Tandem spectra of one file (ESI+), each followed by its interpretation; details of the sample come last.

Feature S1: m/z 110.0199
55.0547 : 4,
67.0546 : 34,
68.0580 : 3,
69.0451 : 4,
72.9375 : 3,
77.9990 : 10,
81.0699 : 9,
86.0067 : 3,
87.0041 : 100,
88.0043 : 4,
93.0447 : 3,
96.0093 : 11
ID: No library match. No confident formula. tR 322 s.

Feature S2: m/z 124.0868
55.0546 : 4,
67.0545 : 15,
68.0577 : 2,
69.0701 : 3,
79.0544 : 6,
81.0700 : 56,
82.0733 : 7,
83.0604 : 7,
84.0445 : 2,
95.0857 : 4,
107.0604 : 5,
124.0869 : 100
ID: Composition C6H10N3+; not identified further. tR 319 s.

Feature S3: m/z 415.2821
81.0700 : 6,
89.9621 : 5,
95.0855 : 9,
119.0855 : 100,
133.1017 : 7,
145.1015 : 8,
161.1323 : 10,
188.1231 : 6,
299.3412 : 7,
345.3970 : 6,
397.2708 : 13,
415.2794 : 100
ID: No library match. Ranked ion formulas (unconfirmed): C24H40NaO4+ (score 0.71, explains 74%); C21H39N2O6+ (score 0.18, explains 74%). Top candidate: [M+Na]+ of C24H40O4. Assuming C24H40NaO4+: assigned ions: 397.2708 C24H38NaO3+, 161.1323 C12H17+, 145.1015 C11H13+, 133.1017 C10H13+, 119.0855 C9H11+, 95.0855 C7H11+, 81.0700 C6H9+. Losses from the precursor: H2O to 397.2708. tR 320 s.

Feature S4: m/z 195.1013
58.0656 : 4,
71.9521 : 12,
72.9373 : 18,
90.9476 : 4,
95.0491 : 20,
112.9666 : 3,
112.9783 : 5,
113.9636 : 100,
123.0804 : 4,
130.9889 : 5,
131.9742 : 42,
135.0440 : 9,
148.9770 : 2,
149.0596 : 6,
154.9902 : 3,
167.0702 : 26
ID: Ion C11H15O3+, likely [M+H]+ of C11H14O3; structure open. Some main peaks are unassigned, so the spectrum may be mixed. tR 333 s.

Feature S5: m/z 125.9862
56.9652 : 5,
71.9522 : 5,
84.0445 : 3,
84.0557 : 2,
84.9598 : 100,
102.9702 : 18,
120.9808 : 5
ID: Likely calcium adduct ion: CaC3H4NO2+. (p = 0.65). tR 336 s.

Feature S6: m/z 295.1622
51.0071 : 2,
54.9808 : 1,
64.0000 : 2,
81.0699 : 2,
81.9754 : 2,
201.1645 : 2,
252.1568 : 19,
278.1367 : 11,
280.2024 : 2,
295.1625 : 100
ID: Best ion formula, uncertain: C13H24N2NaO4+. (p = 0.61). tR 325 s.
Fragment ions: 51.0071 H3O3+; 81.0699 C6H9+; 252.1568 C12H23NNaO3+; 278.1367 C13H21NNaO4+; 295.1625 C13H24N2NaO4+ (precursor)
Ranked candidates for C13H24N2O4 [M+Na]+: NC(=O)NC(=O)CCCCCCCCCCC(=O)O (in silico) (13%); other (87%)

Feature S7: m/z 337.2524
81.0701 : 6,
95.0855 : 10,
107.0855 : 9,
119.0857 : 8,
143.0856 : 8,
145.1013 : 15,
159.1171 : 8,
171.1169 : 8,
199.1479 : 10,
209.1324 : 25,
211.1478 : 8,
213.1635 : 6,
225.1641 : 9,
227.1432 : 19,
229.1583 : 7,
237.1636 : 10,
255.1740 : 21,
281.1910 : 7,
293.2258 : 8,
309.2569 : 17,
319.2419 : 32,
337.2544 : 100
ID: Best ion formula, uncertain: C24H33O+. A better scan would help confirm this. (p = 0.89). tR 325 s.
Fragment ions: 81.0701 C6H9+; 95.0855 C7H11+; 107.0855 C8H11+; 119.0857 C9H11+; 143.0856 C11H11+; 145.1013 C11H13+; 159.1171 C12H15+; 171.1169 C13H15+; 199.1479 C15H19+; 209.1324 C16H17+; 211.1478 C16H19+; 213.1635 C16H21+; 225.1641 C17H21+; 227.1432 C16H19O+; 229.1583 C16H21O+; 237.1636 C18H21+; 255.1740 C18H23O+; 281.1910 C20H25O+; 293.2258 C22H29+; 309.2569 C23H33+; 319.2419 C24H31+; 337.2544 C24H33O+ (precursor)

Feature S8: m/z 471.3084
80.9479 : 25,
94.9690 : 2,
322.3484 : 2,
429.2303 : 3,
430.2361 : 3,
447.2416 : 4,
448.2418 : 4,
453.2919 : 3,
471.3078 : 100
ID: Best ion formula, uncertain: C27H44NaO5+. A better scan would help confirm this. tR 319 s.

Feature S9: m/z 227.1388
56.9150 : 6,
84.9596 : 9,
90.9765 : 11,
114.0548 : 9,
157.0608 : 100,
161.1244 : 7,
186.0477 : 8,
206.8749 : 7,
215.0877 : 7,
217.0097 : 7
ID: Best ion formula, uncertain: C11H19N2O3+. (p = 0.68). tR 330 s.
Fragment ions: 114.0548 C5H8NO2+; 157.0608 C6H9N2O3+

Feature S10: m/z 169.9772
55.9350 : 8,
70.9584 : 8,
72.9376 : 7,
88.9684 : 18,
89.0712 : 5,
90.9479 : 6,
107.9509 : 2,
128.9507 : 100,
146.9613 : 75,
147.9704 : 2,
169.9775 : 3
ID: Reads as inorganic or metal-containing ion. (p = 0.80). tR 325 s.

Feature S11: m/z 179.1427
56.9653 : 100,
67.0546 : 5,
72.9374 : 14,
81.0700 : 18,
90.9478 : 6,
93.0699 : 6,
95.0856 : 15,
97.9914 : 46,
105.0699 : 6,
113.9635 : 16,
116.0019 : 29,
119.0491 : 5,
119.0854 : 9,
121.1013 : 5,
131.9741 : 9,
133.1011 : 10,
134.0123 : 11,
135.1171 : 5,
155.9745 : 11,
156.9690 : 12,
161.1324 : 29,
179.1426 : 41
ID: Composition C12H19O+; not identified further. Some main peaks are unassigned, so the spectrum may be mixed. tR 321 s.

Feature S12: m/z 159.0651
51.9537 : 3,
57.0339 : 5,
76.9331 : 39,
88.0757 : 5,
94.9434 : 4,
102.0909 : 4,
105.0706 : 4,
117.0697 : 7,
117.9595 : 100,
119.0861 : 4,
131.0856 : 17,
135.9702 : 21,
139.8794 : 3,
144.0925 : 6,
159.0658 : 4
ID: Reads as inorganic or metal-containing ion. (p = 0.80). tR 325 s.

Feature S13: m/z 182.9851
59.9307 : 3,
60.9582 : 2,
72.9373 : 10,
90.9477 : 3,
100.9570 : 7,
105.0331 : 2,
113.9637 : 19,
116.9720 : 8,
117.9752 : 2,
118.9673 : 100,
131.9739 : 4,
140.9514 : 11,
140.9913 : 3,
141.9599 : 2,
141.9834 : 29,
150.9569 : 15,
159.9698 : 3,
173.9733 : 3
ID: Reads as inorganic or metal-containing ion. (p = 0.80). tR 339 s.

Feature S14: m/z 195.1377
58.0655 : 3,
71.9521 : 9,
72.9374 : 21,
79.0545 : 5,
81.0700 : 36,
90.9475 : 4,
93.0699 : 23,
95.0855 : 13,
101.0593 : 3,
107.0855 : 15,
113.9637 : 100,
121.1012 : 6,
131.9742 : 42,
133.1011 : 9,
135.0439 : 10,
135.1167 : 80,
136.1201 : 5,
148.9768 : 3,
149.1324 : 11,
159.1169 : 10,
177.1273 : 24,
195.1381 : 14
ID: Ion C12H19O2+, likely [M+H]+ of C12H18O2; structure open. Class: Lactones. (p = 0.96). tR 345 s.
Fragment ions: 79.0545 C6H7+; 81.0700 C6H9+; 93.0699 C7H9+; 95.0855 C7H11+; 107.0855 C8H11+; 121.1012 C9H13+; 133.1011 C10H13+; 135.1167 C10H15+; 149.1324 C11H17+; 159.1169 C12H15+; 177.1273 C12H17O+; 195.1381 C12H19O2+ (precursor)

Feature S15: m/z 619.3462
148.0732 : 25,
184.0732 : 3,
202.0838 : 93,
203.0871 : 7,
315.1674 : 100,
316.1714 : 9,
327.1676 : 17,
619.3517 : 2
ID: [M+Na]+ of C33H48N4O6, probably Stercobilinogen, CCC1C(=O)NC(Cc2[nH]c(Cc3[nH]c(CC4NC(=O)C(C)C4CC)c(C)c3CCC(=O)O)c(CCC(=O)O)c2C)C1C. (p = 0.77). tR 310 s.
Fragment ions: 148.0732 C7H11NNaO+; 202.0838 C10H13NNaO2+; 619.3517 C33H48N4NaO6+ (precursor)
Ranked candidates for C33H48N4O6 [M+Na]+: Stercobilinogen, CCC1C(=O)NC(Cc2[nH]c(Cc3[nH]c(CC4NC(=O)C(C)C4CC)c(C)c3CCC(=O)O)c(CCC(=O)O)c2C)C1C (77%); other (23%)

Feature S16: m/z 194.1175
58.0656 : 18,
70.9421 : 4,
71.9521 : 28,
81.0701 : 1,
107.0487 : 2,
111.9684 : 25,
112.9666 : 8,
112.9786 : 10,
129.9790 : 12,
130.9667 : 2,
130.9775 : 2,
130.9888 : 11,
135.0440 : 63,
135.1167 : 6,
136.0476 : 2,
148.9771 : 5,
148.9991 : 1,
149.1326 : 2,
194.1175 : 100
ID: Ion C11H16NO2+, likely [M]+ of C11H16NO2; structure open. tR 313 s.

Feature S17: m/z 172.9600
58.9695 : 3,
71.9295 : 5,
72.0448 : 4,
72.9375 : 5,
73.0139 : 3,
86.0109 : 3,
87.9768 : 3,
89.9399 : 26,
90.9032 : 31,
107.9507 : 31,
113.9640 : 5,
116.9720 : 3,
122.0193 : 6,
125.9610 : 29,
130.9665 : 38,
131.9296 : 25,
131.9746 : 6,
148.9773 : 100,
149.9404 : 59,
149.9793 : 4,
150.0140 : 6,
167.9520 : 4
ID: Reads as inorganic or metal-containing ion. (p = 0.80). tR 331 s.

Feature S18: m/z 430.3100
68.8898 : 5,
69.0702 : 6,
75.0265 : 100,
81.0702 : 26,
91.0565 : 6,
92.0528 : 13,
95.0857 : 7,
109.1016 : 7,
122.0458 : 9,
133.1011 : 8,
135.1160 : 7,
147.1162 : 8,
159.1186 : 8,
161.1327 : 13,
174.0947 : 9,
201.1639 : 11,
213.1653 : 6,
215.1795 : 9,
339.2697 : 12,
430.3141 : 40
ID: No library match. No confident formula. By mass alone: 161.1327 C12H17+, 147.1162 C11H15+, 133.1011 C10H13+, 109.1016 C8H13+, 95.0857 C7H11+, 81.0702 C6H9+, 69.0702 C5H9+. tR 319 s.

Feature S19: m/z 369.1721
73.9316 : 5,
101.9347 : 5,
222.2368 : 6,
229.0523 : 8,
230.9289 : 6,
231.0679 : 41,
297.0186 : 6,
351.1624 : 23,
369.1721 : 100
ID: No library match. Ranked ion formulas (unconfirmed): C19H29O5S+ (score 0.59, explains 54%); C22H26ClN2O+ (score 0.22, explains 54%). Top candidate: [M+H]+ of C19H28O5S. Assuming C19H29O5S+: assigned ions: 351.1624 C19H27O4S+, 231.0679 C10H15O4S+, 229.0523 C10H13O4S+. Losses from the precursor: H2O to 351.1624. tR 321 s.

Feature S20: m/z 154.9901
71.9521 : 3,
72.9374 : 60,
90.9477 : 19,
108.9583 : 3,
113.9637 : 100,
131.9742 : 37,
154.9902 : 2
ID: Reads as inorganic or metal-containing ion. (p = 0.80). tR 323 s.

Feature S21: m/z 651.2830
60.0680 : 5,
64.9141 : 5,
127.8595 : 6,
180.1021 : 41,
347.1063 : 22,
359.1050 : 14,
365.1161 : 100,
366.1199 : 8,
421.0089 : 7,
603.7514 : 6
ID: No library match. Ranked ion formulas (unconfirmed): C40H40N2NaO5+ (score 0.41, explains 75%). tR 310 s.

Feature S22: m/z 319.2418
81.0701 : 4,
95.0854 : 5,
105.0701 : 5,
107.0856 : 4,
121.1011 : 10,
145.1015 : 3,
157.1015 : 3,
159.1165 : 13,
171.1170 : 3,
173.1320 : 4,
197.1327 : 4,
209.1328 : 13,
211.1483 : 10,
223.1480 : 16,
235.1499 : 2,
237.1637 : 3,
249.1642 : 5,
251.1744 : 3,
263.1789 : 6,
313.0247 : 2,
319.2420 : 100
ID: Best ion formula, uncertain: C24H31+. (p = 0.72). tR 316 s.
Fragment ions: 81.0701 C6H9+; 95.0854 C7H11+; 105.0701 C8H9+; 107.0856 C8H11+; 121.1011 C9H13+; 145.1015 C11H13+; 157.1015 C12H13+; 159.1165 C12H15+; 171.1170 C13H15+; 173.1320 C13H17+; 197.1327 C15H17+; 209.1328 C16H17+; 211.1483 C16H19+; 223.1480 C17H19+; 237.1637 C18H21+; 249.1642 C19H21+; 263.1789 C20H23+; 319.2420 C24H31+ (precursor)

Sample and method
Organism or sample type: Rattus norvegicus
MS platform: Q Exactive
Sample metadata: setting: site NY; method: C18 reverse phase, positive mode, Q Exactive; extract: 50% MeOH; material: cecum
Dataset: CMI - SEED - Cecum Metabolomics
Accession: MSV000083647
